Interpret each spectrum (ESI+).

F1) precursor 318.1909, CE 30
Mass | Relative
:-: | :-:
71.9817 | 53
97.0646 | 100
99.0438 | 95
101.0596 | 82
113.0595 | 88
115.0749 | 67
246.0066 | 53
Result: Tentative composition C15H28NO6+. Retention 468 s.

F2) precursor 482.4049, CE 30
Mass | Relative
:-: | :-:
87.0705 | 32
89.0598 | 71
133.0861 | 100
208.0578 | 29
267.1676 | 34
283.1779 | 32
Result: Ion formula C25H56NO7+; adduct and structure open. Class: Organooxygen compounds. A better scan would help confirm this. The spectrum may be mixed. Retention 469 s.

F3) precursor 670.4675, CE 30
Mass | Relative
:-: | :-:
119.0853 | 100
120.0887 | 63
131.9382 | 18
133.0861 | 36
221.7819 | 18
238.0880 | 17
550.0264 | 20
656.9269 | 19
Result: Tentative composition C40H64NO7+. A better scan would help confirm this. Retention 469 s.

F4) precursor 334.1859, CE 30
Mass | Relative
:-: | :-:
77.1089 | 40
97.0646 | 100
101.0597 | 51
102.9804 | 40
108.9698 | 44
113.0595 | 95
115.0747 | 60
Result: Tentative composition C15H28NO7+. Retention 470 s.

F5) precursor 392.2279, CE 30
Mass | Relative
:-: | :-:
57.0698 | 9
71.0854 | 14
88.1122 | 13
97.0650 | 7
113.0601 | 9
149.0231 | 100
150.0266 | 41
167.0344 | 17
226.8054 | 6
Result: Tentative composition C18H34NO8+. This spectrum alone may not be enough to confirm it. The spectrum may be mixed. Retention 470 s.

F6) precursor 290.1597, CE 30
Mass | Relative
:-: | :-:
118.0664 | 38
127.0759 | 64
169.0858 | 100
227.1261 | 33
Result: Tentative composition C13H24NO6+. Retention 468 s.
Candidates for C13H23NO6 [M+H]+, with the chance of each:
- diethyl 2-[(2S)-4-methyl-1-nitropentan-2-yl]propanedioate, CCOC(=O)C(C(=O)OCC)C(CC(C)C)C[N+](=O)[O-]: 18%
- none of these: 82%

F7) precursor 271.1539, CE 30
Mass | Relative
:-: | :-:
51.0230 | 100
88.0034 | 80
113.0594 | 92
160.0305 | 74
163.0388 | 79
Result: Tentative composition C14H23O5+. This ion alone may not settle the call. Some main peaks are unassigned, so the spectrum may be mixed. The spectrum may be mixed. Retention 467 s.

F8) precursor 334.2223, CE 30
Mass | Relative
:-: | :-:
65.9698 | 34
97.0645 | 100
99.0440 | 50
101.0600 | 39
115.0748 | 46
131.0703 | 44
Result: Tentative composition C16H32NO6+. The spectrum may be mixed. Retention 468 s.

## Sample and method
Organism or sample type: Caenorhabditis elegans
Mass spectrometer: Thermo Orbitrap ID-X Tribrid
Study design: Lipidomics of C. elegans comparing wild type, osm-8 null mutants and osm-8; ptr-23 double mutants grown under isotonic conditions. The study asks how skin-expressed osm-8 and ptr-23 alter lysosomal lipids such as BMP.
Run details: time: day 1 adult; material: whole worms (day 1 adults); genotype: osm-8(dr170) ptr-23(dr180) double mutant; method: positive mode lipidomics, C18; medium: NGM plates with OP50, 51 mM NaCl
Dataset: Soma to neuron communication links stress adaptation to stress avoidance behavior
